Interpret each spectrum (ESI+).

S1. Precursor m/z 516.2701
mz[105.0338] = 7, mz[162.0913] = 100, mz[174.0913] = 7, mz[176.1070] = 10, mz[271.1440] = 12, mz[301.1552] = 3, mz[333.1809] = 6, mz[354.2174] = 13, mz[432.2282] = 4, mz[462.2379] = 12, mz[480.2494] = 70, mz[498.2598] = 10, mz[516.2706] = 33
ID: Precursor loses 2 H2O to 480.2494, 3 H2O to 462.2379, C6H10O5 to 354.2174. Ion C27H38N3O7+, likely [M+H]+ of C27H37N3O7; structure open. RT 4.5 min.

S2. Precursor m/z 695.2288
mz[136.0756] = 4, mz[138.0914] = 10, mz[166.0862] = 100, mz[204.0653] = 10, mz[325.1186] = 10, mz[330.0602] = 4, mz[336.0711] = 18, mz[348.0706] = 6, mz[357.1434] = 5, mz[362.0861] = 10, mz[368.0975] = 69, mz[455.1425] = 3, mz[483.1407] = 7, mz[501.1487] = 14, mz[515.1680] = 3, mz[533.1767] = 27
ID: Precursor loses C6H10O5 to 533.1767. Tentative formulas, best first: C31H39N2O16+ (score 0.09, explains 98%). RT 4.2 min.

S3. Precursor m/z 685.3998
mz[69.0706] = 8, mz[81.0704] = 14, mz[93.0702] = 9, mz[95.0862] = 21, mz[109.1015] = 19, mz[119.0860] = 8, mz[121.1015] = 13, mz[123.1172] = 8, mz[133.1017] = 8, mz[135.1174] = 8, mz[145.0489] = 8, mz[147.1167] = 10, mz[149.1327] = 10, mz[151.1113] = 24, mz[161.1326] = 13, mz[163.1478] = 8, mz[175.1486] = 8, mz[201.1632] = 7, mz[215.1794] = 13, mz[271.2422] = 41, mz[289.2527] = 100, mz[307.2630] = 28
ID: Ion formula probably C32H61O15+. RT 4.2 min.

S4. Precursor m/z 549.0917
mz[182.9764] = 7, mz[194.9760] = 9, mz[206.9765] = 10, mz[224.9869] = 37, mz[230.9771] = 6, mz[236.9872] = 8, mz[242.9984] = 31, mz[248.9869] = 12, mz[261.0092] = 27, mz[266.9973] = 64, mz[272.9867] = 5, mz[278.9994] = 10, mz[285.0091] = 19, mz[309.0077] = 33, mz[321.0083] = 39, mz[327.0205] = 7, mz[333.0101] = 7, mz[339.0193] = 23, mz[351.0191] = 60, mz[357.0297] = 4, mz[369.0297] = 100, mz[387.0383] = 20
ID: Precursor loses C6H10O5 to 387.0383, C6H12O6 to 369.0297, C12H20O10 to 224.9869. Tentative formulas, best first: C21H25O15S+ (score 0.27, explains 94%). RT 1.9 min.

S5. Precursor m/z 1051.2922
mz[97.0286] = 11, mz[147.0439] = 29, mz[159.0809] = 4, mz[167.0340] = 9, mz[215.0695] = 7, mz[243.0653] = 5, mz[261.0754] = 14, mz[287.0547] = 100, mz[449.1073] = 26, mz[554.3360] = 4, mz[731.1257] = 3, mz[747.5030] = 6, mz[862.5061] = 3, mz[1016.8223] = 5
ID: Ion C47H55O27+, likely [M+H]+ of C47H54O27; structure open. Class: Flavonoids. RT 3.7 min.

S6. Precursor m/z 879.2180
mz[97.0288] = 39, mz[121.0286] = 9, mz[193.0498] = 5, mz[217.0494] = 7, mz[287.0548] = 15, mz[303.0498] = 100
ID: Ion formula probably C39H43O23+. RT 4.0 min.

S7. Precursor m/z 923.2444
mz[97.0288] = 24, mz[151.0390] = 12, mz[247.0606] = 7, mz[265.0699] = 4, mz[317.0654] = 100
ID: Ion C39H48NaO24+, likely [M+Na]+ of C39H48O24; structure open. This scan alone may not settle the call. RT 4.0 min.

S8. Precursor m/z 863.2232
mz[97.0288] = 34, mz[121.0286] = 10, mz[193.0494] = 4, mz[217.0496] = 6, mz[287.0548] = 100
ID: Fragments: 287.0548 C15H11O6+, 97.0288 C5H5O2+. Ion formula probably C39H43O22+. RT 4.2 min.

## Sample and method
Source: Astragalus canadensis
Acquired on: Orbitrap Fusion
Setting: botanical garden, adult live plants
Study: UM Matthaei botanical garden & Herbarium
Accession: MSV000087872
